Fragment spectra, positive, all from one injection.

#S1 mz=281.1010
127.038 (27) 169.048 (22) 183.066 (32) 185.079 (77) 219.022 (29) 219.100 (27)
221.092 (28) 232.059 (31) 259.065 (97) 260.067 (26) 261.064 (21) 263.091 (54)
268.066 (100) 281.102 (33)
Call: Tentative composition C14H17O6+. This scan alone may not settle the call. Much of the strong signal is not assigned to this ion. Observed at 2.0 min.

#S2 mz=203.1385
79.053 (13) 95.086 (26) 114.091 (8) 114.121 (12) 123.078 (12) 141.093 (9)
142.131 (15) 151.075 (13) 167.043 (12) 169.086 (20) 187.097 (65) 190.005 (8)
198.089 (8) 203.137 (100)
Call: Fragments with one fitting formula: 114.091 C6H12NO+, 95.086 C7H11+. Observed at 2.2 min.

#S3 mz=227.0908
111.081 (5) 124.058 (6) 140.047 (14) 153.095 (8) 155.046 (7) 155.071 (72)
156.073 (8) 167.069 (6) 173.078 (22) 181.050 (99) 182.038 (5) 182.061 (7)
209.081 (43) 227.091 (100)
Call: C11H15O5+; most likely C11H14O5 as [M+H]+. No structure assigned. Observed at 2.1 min.

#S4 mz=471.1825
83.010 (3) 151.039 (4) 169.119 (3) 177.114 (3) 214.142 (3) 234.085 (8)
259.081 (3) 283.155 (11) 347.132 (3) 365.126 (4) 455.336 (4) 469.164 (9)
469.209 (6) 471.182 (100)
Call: Tentative composition C20H32NaO11+. Another ion of the same compound would help confirm this. Observed at 2.3 min.

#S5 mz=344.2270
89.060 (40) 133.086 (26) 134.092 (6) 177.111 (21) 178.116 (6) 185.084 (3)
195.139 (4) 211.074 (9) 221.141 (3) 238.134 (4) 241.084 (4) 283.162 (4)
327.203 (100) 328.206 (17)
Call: Tentative composition C14H34NO8+. This scan alone may not settle the call. Observed at 2.1 min.

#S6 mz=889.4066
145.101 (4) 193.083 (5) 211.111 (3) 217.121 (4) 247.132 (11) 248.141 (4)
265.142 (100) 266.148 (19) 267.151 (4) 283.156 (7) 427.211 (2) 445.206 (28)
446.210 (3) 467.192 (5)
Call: Tentative composition C42H65O20+. Estimated probability 0.68. Observed at 2.3 min.
Peak formulas, by exact mass: 145.101: C11H13+ | 247.132: C15H19O3+ | 265.142: C15H21O4+ | 445.206: C21H33O10+

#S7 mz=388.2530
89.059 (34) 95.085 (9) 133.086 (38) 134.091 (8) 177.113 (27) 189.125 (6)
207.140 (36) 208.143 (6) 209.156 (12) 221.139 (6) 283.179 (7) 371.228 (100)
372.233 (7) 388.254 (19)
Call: [M+NH4]+ of C16H34O9; best candidate, uncertain: Octaethylene glycol, OCCOCCOCCOCCOCCOCCOCCOCCO. This scan alone may not settle the call. Estimated probability 0.56. Observed at 2.2 min.
Peak formulas, by exact mass: 89.059: C4H9O2+ | 95.085: C7H11+ | 133.086: C6H13O3+ | 177.113: C8H17O4+ | 371.228: C16H35O9+ loss of NH3 | 388.254: C16H38NO9+ precursor
Structure candidates for C16H34O9 [M+NH4]+, most likely first: Octaethylene glycol, OCCOCCOCCOCCOCCOCCOCCOCCO: 56% | something else: 44%

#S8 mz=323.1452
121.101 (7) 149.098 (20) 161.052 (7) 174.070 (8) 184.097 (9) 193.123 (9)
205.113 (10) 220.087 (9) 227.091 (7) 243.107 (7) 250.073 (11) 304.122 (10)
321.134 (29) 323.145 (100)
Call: Tentative composition C15H24NaO6+. This scan alone may not settle the call. Observed at 2.3 min.

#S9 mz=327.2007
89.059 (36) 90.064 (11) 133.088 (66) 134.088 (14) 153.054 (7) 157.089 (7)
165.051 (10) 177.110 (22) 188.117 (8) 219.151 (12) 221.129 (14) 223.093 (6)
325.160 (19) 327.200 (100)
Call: Ion formula C14H31O8+; adduct and structure open. Observed at 2.1 min.

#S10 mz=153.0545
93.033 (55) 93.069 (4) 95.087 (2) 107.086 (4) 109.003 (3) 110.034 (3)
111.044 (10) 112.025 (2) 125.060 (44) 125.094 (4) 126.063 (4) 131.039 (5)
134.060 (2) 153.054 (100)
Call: [M+H]+ of C8H8O3; best candidate, uncertain: Vanillin, COc1cc(C=O)ccc1O. This scan alone may not settle the call. Estimated probability 0.60. Observed at 2.1 min.
Peak formulas, by exact mass: 93.033: C6H5O+ loss of C2H4O2 | 111.044: C6H7O2+ loss of C2H2O | 125.060: C7H9O2+ loss of CO | 153.054: C8H9O3+ precursor
Structure candidates for C8H8O3 [M+H]+, most likely first: Vanillin, COc1cc(C=O)ccc1O: 60% | 3-methylperoxybenzaldehyde, COOc1cccc(C=O)c1: 3% | something else: 37%

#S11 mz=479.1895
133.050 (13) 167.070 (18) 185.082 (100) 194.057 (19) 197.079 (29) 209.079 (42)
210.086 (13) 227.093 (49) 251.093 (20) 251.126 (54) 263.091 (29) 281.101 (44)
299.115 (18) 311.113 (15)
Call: Fragments with one fitting formula: 167.070 C9H11O3+. Observed at 1.9 min.

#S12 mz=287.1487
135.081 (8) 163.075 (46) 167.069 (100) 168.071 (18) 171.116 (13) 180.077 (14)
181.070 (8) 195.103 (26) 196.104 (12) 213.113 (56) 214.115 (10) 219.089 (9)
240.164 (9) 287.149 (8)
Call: Tentative composition C14H23O6+. Observed at 2.3 min.

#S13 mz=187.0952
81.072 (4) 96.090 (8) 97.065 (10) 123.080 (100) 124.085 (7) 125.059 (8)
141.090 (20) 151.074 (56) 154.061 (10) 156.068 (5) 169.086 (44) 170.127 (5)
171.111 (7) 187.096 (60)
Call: Neutral losses: 2 H2O to 151.074, CH2O2 to 141.090, CH2O2 + H2O to 123.080. Fragments with one fitting formula: 125.059 C7H9O2+. Observed at 1.9 min.

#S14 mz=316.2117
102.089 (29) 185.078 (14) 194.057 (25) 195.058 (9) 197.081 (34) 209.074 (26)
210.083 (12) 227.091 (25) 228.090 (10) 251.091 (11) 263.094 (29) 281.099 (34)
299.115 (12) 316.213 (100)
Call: Not annotated. Observed at 1.9 min.

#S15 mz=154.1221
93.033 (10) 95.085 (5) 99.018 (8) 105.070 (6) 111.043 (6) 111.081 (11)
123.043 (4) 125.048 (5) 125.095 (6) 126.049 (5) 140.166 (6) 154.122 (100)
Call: Tentative composition C9H16NO+. This scan alone may not settle the call. Observed at 2.4 min.

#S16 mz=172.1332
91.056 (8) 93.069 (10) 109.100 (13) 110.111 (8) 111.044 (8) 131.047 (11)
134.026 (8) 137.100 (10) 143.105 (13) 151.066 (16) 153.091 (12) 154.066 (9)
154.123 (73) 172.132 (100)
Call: Tentatively gabapentin, NCC1(CC(=O)O)CCCCC1 or a related isomer (C9H17NO2, [M+H]+). Observed at 2.4 min.

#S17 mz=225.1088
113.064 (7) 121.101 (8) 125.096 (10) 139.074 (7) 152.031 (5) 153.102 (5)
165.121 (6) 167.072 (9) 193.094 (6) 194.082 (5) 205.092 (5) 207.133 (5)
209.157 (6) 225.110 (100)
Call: Tentative composition C10H18NaO4+. This scan alone may not settle the call. Observed at 2.3 min.

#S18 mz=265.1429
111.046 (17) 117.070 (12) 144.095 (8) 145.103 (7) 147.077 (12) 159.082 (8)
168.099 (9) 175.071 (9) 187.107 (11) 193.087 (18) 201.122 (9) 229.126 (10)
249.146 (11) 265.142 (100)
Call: Tentative composition C15H21O4+. Observed at 2.3 min.

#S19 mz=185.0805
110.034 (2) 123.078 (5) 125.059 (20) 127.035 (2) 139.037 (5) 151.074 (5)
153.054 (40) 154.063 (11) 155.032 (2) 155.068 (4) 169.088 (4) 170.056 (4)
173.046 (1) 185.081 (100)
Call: [M+H]+ of C9H12O4; probably 3,4,5-Trimethoxyphenol, COc1cc(O)cc(OC)c1OC or a near isomer. Class: Phenols. This scan alone may not settle the call. Estimated probability 0.70. Observed at 1.9 min.
Peak formulas, by exact mass: 125.059: C7H9O2+ loss of C2H4O2 | 153.054: C8H9O3+ loss of CH4O | 154.063: C8H10O3+• | 170.056: C8H10O4+• | 185.081: C9H13O4+ precursor
Structure candidates for C9H12O4 [M+H]+, most likely first: 3,4,5-Trimethoxyphenol, COc1cc(O)cc(OC)c1OC: 21% | 2,4,5-trimethoxyphenol, COc1cc(OC)c(OC)cc1O: 5% | 2,3,5-trimethoxyphenol, COc1cc(O)c(OC)c(OC)c1: 4% | something else: 70%

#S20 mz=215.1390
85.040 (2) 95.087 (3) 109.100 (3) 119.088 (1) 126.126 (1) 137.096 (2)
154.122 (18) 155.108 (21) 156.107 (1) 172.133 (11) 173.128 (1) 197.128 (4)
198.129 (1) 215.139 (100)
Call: C10H19N2O3+; most likely C10H18N2O3 as [M+H]+. No structure assigned. This scan alone may not settle the call. Estimated probability 0.92. Observed at 2.3 min.
Peak formulas, by exact mass: 109.100: C8H13+ | 126.126: C8H16N+ loss of C2H3NO3 | 137.096: C9H13O+ loss of CH6N2O2 | 154.122: C9H16NO+ loss of CH3NO2 | 172.133: C9H18NO2+ loss of HNCO | 173.128: C8H17N2O2+ loss of C2H2O | 197.128: C10H17N2O2+ loss of H2O | 215.139: C10H19N2O3+ precursor
Structure candidates for C10H18N2O3 [M+H]+, most likely first: Dethiobiotin, CC1NC(=O)NC1CCCCCC(=O)O: 25% | something else: 75%

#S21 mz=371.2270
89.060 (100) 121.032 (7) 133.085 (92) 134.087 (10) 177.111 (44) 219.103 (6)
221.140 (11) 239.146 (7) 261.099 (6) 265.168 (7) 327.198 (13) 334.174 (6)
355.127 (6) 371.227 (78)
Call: Tentative composition C16H35O9+. Estimated probability 0.85. Observed at 2.2 min.
Peak formulas, by exact mass: 89.060: C4H9O2+ | 133.085: C6H13O3+ | 177.111: C8H17O4+ | 371.227: C16H35O9+ precursor

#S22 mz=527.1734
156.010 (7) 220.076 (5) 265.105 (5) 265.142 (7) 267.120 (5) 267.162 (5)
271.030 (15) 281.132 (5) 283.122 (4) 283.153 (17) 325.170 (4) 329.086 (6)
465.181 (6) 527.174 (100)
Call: Tentative composition C22H32NaO13+. This scan alone may not settle the call. Observed at 2.2 min.

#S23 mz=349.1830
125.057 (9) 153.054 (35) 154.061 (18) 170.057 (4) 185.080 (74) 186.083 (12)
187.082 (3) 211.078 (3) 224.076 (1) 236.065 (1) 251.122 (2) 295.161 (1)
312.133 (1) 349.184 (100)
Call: [M+Na]+ of C14H30O8; best candidate, uncertain: heptaethylene glycol, OCCOCCOCCOCCOCCOCCOCCO. Another ion of the same compound would help confirm this. Estimated probability 0.52. Observed at 2.0 min.
Peak formulas, by exact mass: 125.057: C5H10NaO2+ | 153.054: C8H9O3+ | 185.080: C9H13O4+ | 349.184: C14H30NaO8+ precursor

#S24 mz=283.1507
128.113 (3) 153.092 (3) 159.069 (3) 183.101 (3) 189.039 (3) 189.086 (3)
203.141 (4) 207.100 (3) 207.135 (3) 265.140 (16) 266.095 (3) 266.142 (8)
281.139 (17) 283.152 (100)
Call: Tentative composition C13H24NaO5+. This scan alone may not settle the call. Observed at 2.2 min.

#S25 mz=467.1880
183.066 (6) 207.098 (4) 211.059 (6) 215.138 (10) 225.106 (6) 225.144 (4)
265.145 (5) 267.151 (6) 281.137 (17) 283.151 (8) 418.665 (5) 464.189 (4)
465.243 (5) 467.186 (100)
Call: Tentative composition C21H32NaO10+. This scan alone may not settle the call. Observed at 2.4 min.

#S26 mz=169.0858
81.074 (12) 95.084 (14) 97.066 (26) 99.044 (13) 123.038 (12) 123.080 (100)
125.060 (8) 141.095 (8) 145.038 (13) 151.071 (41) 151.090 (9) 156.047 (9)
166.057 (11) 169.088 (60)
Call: Neutral losses: CH2O2 to 123.080. Fragments with one fitting formula: 125.060 C7H9O2+, 99.044 C5H7O2+. Observed at 1.9 min.

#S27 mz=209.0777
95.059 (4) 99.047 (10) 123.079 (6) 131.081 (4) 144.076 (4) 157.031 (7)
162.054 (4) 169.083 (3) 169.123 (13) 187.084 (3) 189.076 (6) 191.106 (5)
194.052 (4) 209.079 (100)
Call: Tentative composition C9H14NaO4+. This scan alone may not settle the call. Observed at 1.8 min.

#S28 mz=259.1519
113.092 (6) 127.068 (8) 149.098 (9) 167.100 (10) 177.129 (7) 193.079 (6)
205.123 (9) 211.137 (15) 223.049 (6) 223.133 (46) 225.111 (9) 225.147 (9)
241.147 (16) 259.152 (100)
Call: Unassigned. Observed at 2.3 min.

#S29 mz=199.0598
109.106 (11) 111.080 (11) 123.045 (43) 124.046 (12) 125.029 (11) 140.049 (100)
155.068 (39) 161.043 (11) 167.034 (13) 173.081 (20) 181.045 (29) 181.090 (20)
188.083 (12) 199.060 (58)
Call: Ion formula C9H11O5+; adduct and structure open. Much of the strong signal is not assigned to this ion. Observed at 2.0 min.
